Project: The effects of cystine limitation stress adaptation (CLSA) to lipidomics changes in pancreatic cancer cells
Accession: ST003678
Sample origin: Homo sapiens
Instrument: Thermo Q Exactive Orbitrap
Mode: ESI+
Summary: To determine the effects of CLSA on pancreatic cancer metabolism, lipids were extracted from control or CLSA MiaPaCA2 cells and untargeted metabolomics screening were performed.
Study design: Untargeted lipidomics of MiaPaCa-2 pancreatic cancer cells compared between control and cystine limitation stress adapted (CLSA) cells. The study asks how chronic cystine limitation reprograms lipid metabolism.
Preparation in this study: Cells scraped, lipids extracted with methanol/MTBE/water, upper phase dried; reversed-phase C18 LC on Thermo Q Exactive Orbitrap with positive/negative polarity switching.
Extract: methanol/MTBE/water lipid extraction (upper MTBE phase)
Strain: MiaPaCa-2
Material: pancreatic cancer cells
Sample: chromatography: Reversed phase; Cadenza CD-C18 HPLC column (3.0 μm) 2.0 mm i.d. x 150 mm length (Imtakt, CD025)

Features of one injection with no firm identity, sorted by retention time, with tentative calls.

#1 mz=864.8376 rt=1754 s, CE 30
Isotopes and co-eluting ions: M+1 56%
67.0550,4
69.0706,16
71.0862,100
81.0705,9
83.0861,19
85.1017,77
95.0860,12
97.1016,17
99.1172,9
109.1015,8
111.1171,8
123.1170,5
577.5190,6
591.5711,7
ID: Tentative composition C55H110NO5+.
Fragment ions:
  67.0550 C5H7+
  69.0706 C5H9+
  71.0862 C5H11+
  81.0705 C6H9+
  83.0861 C6H11+
  85.1017 C6H13+
  95.0860 C7H11+
  97.1016 C7H13+
  99.1172 C7H15+
  109.1015 C8H13+
  111.1171 C8H15+
  123.1170 C9H15+
  591.5711 C39H75O3+

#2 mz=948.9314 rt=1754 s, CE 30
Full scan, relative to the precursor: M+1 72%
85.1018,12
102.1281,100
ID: Low-mass fragments fit 102.1281 C6H16N+, 85.1018 C6H13+.

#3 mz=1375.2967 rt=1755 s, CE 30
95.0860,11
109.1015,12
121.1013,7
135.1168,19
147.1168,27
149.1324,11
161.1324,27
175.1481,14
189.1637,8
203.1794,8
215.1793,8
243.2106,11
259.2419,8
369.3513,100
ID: A weak lead: CE 20:1, C47H82O2, [2M+NH4]+. Another ion of the same compound would help confirm this. Estimated probability 0.86.
Fragment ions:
  95.0860 C7H11+
  109.1015 C8H13+
  121.1013 C9H13+
  135.1168 C10H15+
  147.1168 C11H15+
  149.1324 C11H17+
  161.1324 C12H17+
  175.1481 C13H19+
  189.1637 C14H21+
  203.1794 C15H23+
  215.1793 C16H23+
  243.2106 C18H27+
  259.2419 C19H31+
  369.3513 C27H45+

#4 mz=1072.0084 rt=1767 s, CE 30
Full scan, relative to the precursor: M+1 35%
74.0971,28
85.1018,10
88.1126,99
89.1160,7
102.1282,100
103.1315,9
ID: Low-mass fragments fit 102.1282 C6H16N+, 88.1126 C5H14N+, 85.1018 C6H13+, 74.0971 C4H12N+.

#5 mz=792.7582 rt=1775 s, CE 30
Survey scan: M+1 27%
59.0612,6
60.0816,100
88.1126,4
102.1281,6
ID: Low-mass fragments fit 102.1281 C6H16N+, 59.0612 C2H7N2+.

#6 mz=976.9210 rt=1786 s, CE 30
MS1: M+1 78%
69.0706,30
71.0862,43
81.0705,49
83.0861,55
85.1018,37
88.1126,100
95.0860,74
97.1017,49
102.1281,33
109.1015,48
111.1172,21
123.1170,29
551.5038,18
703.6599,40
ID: Low-mass fragments fit 123.1170 C9H15+, 111.1172 C8H15+, 109.1015 C8H13+, 102.1281 C6H16N+, 97.1017 C7H13+, 95.0860 C7H11+, 88.1126 C5H14N+, 85.1018 C6H13+, 83.0861 C6H11+, 81.0705 C6H9+, 71.0862 C5H11+, 69.0706 C5H9+.

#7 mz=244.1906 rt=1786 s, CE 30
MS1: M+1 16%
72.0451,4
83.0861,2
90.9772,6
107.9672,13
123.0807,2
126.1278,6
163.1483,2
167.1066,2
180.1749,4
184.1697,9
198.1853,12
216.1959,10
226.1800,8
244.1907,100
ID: Ion formula C13H26NO3+; adduct and structure open. Estimated probability 0.99.
Fragment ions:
  72.0451 C3H6NO+
  83.0861 C6H11+
  123.0807 C8H11O+
  126.1278 C8H16N+
  163.1483 C12H19+ (loss of CH7NO3)
  167.1066 C10H15O2+ (loss of C3H11NO)
  180.1749 C12H22N+ (loss of CH2O2 + H2O)
  184.1697 C11H22NO+ (loss of C2H4O2)
  198.1853 C12H24NO+ (loss of CH2O2)
  216.1959 C12H26NO2+ (loss of CO)
  226.1800 C13H24NO2+ (loss of H2O)
  244.1907 C13H26NO3+ (precursor)

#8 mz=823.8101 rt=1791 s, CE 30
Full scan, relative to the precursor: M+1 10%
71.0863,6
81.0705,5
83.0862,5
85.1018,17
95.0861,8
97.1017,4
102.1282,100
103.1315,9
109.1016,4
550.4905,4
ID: Low-mass fragments fit 102.1282 C6H16N+, 95.0861 C7H11+, 85.1018 C6H13+, 71.0863 C5H11+.
